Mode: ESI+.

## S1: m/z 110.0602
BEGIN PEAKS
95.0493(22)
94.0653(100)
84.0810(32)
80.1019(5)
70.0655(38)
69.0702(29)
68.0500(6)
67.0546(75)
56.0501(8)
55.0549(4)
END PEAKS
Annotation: Ion formula C6H8NO+; adduct and structure open. tR 0.8 min.

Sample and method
Sample origin: Homo sapiens
Mass spectrometer: Q Exactive
Material: tooth crown (enamel and dentin)
Method: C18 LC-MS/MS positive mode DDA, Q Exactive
Treatment: peroxymonosulfate bleaching
Data set: phase 3 300 human teeth samples
MassIVE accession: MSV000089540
